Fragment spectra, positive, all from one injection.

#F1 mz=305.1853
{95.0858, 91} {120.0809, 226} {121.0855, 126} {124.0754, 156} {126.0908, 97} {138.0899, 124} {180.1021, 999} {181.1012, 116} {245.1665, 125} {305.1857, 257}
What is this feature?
C17H25N2O3+; most likely C17H24N2O3 as [M+H]+. No structure assigned. RT = 2.4 min.
Annotated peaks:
- 305.1857 C17H25N2O3+ precursor
- 181.1012 C14H13+ (loss of C3H12N2O3)
- 180.1021 C10H14NO2+ (loss of C7H11NO)
- 126.0908 C7H12NO+ (loss of C10H13NO2)
- 124.0754 C7H10NO+ (loss of C10H15NO2)
- 121.0855 C5H13O3+ (loss of C12H12N2)
- 120.0809 C8H10N+ (loss of C9H15NO3)
- 95.0858 C7H11+

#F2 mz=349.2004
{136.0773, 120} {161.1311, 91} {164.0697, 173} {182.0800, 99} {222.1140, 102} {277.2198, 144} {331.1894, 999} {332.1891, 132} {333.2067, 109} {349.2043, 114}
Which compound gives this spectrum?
C20H29O5+; most likely C20H28O5 as [M+H]+. No structure assigned. RT = 2.5 min.
Annotated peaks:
- 331.1894 C20H27O4+ (loss of H2O)
- 161.1311 C12H17+ (loss of C8H12O5)

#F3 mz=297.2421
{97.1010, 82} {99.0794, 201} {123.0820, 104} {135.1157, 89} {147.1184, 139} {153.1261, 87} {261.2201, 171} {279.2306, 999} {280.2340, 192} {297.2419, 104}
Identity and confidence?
The ion is C18H33O3+. This scan alone may not settle the call. RT = 3.6 min.
Annotated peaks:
- 297.2419 C18H33O3+ precursor
- 279.2306 C18H31O2+ (loss of H2O)
- 261.2201 C18H29O+ (loss of 2 H2O)
- 153.1261 C10H17O+ (loss of C8H16O2)
- 135.1157 C10H15+ (loss of C8H18O3)
- 99.0794 C6H11O+ (loss of C12H22O2)
- 97.1010 C7H13+

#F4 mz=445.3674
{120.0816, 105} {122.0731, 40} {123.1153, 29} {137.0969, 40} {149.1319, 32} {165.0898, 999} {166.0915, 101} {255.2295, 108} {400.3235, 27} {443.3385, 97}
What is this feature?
Candidate ion formulas, none certain: C29H49O3+, score 0.32. RT = 5.1 min

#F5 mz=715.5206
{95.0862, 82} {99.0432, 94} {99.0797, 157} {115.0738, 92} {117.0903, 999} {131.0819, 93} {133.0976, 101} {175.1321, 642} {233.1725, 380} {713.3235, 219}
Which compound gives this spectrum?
[M+H]+ of C36H74O13, probably PPG (12), CC(O)COC(C)COC(C)COC(C)COC(C)COC(C)COC(C)COC(C)COC(C)COC(C)COC(C)COC(C)CO. RT = 3.4 min.
Chance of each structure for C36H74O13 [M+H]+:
- PPG (12), CC(O)COC(C)COC(C)COC(C)COC(C)COC(C)COC(C)COC(C)COC(C)COC(C)COC(C)COC(C)CO, p=0.85
- something else, p=0.15
Annotated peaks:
- 175.1321 C9H19O3+
- 117.0903 C6H13O2+
- 99.0797 C6H11O+
- 99.0432 C5H7O2+
- 95.0862 C7H11+

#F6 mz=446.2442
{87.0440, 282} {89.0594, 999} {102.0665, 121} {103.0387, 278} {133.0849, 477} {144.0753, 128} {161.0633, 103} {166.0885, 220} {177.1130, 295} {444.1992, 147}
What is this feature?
Likely magnesium adduct ion: MgC14H38N4O10+. RT = 2.4 min

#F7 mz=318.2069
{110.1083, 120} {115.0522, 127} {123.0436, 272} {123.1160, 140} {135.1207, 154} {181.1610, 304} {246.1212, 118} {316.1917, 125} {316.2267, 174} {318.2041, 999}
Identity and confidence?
Small ions: 123.1160 C9H15+, 123.0436 C7H7O2+. RT = 3.4 min

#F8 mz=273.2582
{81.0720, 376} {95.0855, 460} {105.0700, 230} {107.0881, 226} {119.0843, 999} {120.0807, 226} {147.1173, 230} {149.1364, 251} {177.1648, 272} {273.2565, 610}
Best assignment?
Small ions: 105.0700 C8H9+, 95.0855 C7H11+. RT = 4.6 min

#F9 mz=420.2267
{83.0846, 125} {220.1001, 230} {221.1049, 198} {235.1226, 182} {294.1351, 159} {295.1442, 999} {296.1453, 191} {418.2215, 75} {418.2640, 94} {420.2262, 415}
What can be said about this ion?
Ion formula probably C25H30N3O3+. RT = 2.8 min.
Annotated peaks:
- 420.2262 C25H30N3O3+ precursor
- 295.1442 C18H19N2O2+ (loss of C7H11NO)
- 294.1351 C18H18N2O2+•
- 235.1226 C16H15N2+ (loss of C9H15NO3)
- 221.1049 C12H15NO3+•
- 83.0846 C6H11+

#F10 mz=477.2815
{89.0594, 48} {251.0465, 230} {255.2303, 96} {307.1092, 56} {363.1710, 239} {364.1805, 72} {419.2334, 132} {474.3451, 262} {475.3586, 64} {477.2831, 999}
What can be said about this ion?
Small ions: 89.0594 C4H9O2+. Commonly read as 89.0594 (polyethylene glycol unit), though other structures fit. RT = 4.6 min

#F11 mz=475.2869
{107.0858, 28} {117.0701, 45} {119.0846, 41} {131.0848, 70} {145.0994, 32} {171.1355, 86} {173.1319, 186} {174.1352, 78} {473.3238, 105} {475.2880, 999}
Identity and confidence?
Ion formula probably C28H43O4S+. RT = 3.3 min.
Annotated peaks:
- 475.2880 C28H43O4S+ precursor
- 173.1319 C13H17+
- 131.0848 C10H11+
- 119.0846 C9H11+
- 117.0701 C9H9+
- 107.0858 C8H11+

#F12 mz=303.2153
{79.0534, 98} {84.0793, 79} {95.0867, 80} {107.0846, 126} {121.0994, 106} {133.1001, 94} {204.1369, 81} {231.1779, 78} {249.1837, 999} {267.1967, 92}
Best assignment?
Ion formula probably C16H31O5+. This scan alone may not settle the call. RT = 3.0 min.
Annotated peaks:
- 249.1837 C16H25O2+ (loss of 3 H2O)
- 133.1001 C10H13+ (loss of C6H18O5)
- 107.0846 C8H11+ (loss of C8H20O5)
- 79.0534 C6H7+

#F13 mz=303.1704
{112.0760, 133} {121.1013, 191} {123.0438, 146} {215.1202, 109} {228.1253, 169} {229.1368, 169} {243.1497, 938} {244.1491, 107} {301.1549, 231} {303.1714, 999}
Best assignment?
Neutral losses: C2H4O2 to 243.1497. Small ions: 123.0438 C7H7O2+, 121.1013 C9H13+, 112.0760 C6H10NO+. RT = 3.1 min

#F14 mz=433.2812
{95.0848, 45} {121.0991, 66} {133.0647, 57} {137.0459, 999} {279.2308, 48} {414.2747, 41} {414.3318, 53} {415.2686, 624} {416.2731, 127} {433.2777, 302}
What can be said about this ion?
Ion formula probably C23H37N4O4+. RT = 3.3 min.
Annotated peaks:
- 433.2777 C23H37N4O4+ precursor
- 415.2686 C23H35N4O3+ (loss of H2O)
- 279.2308 C18H31O2+ (loss of C5H6N4O2)
- 137.0459 C5H5N4O+
- 133.0647 C9H9O+
- 95.0848 C7H11+

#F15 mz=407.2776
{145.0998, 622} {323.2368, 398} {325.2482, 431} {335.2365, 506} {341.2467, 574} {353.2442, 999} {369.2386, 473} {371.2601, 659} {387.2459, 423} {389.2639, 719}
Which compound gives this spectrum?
Neutral losses: 3 H2O to 353.2442. RT = 2.9 min

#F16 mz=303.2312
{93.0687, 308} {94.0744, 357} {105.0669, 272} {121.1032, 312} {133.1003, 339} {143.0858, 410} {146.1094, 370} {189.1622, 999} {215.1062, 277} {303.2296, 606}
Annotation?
The ion is C20H31O2+. RT = 4.1 min

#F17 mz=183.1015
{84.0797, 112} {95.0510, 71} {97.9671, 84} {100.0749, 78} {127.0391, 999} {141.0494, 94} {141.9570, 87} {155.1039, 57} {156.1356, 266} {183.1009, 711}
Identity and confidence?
Neutral losses: C4H8 to 127.0391. Small ions: 127.0391 C6H7O3+. RT = 2.9 min

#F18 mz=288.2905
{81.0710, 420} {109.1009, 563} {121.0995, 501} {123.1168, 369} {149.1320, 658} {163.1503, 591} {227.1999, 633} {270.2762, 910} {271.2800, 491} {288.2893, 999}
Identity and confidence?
No annotation. RT = 4.6 min

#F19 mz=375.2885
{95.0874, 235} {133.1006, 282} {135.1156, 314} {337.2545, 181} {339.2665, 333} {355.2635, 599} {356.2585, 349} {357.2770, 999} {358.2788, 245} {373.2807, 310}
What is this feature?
The ion is C24H39O3+. RT = 3.6 min

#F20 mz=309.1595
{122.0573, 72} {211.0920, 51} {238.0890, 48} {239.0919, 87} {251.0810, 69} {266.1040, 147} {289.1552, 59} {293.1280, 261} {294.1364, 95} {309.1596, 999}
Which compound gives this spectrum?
C19H21N2O2+; most likely C19H20N2O2 as [M+H]+. No structure assigned. RT = 2.5 min.
Chance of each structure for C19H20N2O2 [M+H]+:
- 1-(butylamino)-4-(methylamino)anthracene-9,10-dione, CCCCNc1ccc(NC)c2c1C(=O)c1ccccc1C2=O, p=0.15
- something else, p=0.85
Annotated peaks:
- 309.1596 C19H21N2O2+ precursor
- 294.1364 C18H18N2O2+•
- 293.1280 C18H17N2O2+ (loss of CH4)
- 266.1040 C16H14N2O2+•
- 251.0810 C15H11N2O2+ (loss of C4H10)

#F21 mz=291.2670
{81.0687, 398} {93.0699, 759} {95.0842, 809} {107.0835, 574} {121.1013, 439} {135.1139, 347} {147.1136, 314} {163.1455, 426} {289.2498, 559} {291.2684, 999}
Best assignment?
Ion formula probably C20H35O+. Much of the strong signal is not assigned to this ion. RT = 3.3 min

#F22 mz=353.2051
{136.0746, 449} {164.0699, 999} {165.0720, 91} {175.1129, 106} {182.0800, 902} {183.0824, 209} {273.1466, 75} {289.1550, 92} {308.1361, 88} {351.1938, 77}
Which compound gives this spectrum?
Ion formula probably C18H29N2O5+. This scan alone may not settle the call. RT = 2.6 min.
Annotated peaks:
- 273.1466 C17H21O3+ (loss of CH8N2O2)
- 182.0800 C9H12NO3+ (loss of C9H17NO2)
- 164.0699 C9H10NO2+ (loss of C9H19NO3)
- 136.0746 C8H10NO+

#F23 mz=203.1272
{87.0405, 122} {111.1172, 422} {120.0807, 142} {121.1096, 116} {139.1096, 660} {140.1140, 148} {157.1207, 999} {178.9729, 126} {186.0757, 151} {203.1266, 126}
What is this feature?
Neutral losses: CH2O2 to 157.1207. Small ions: 120.0807 C8H10N+. RT = 2.6 min

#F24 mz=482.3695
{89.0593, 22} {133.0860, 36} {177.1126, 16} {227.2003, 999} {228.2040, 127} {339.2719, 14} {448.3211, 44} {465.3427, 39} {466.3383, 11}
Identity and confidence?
Likely CCCCCCCCCCCC(=O)OCCOCCOCCOCCOCCOCCO or a close isomer (C24H48O8, [M+NH4]+). RT = 4.4 min.
Chance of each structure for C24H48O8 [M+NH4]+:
- CCCCCCCCCCCC(=O)OCCOCCOCCOCCOCCOCCO, p=0.77
- something else, p=0.23
Annotated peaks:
- 227.2003 C14H27O2+

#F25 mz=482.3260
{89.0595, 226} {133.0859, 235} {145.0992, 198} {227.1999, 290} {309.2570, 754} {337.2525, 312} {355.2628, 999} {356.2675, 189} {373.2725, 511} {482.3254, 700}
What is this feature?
C30H44NO4+; most likely C30H43NO4 as [M+H]+. No structure assigned. RT = 4.1 min.
Chance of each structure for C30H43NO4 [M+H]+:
- CC(CCC(=O)Nc1ccc(O)cc1)C1CCC2C3CCC4CC(O)CCC4(C)C3CC(=O)C12C (in silico), p=0.07
- CC(CCC(=O)Nc1ccccc1O)C1CCC2C3CCC4CC(O)CCC4(C)C3CC(=O)C12C (in silico), p=0.06
- something else, p=0.87
Annotated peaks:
- 482.3254 C30H44NO4+ precursor
- 373.2725 C24H37O3+ (loss of C6H7NO)
- 355.2628 C24H35O2+ (loss of C6H9NO2)
- 337.2525 C24H33O+ (loss of C6H11NO3)
- 309.2570 C23H33+ (loss of C7H11NO4)
- 227.1999 C14H27O2+

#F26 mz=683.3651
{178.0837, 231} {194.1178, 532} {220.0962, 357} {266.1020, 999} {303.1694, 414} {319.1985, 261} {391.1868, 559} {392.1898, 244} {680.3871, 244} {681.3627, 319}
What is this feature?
Unassigned. RT = 2.9 min

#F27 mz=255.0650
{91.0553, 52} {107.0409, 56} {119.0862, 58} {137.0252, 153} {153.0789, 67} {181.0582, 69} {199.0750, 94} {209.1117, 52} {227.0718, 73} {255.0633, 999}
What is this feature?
C15H11O4+; most likely C15H10O4 as [M+H]+. No structure assigned. RT = 2.8 min

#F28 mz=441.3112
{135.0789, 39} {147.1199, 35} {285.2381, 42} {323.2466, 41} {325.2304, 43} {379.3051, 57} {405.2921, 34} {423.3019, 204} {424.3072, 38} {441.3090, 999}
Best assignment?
Ion formula probably C27H41N2O3+. RT = 3.4 min

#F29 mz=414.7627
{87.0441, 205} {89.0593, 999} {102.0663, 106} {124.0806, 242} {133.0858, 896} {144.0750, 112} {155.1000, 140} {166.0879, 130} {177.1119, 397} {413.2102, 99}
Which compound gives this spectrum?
Small ions: 133.0858 C6H13O3+, 89.0593 C4H9O2+, 87.0441 C4H7O2+. Commonly read as 133.0858 (polyethylene glycol unit), 89.0593 (polyethylene glycol unit), though other structures fit. RT = 2.4 min

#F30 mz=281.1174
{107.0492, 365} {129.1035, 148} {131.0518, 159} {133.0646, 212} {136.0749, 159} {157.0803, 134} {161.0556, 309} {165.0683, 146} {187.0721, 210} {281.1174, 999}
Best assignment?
Small ions: 107.0492 C7H7O+. RT = 2.5 min

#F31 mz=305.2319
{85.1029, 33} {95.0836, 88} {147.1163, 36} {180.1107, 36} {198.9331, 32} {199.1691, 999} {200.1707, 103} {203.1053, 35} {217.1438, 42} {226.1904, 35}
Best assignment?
Candidate ion formulas, none certain: C16H33O5+, score 0.18. RT = 3.9 min

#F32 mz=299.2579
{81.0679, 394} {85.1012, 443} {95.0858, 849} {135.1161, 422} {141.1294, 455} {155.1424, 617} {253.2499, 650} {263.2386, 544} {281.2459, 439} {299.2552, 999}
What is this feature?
Neutral losses: H2O to 281.2459. Small ions: 155.1424 C10H19O+, 95.0858 C7H11+, 85.1012 C6H13+. RT = 3.9 min

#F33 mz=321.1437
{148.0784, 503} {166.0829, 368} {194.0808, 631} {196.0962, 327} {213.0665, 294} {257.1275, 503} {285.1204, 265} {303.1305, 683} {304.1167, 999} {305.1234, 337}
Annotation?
Ion formula probably C16H21N2O5+. RT = 2.4 min

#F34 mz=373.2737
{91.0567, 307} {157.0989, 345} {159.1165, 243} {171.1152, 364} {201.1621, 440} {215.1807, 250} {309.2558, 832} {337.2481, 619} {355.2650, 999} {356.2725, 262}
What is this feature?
The ion is C24H37O3+. RT = 5.1 min

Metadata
Source: Homo sapiens
Mass spectrometer: maXis
Study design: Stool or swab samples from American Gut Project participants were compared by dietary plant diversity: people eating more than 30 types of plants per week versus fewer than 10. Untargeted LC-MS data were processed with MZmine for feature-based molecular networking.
Sample metadata: method: maXis QTOF LC-MS; treatment: diet with more than 30 types of plants
Data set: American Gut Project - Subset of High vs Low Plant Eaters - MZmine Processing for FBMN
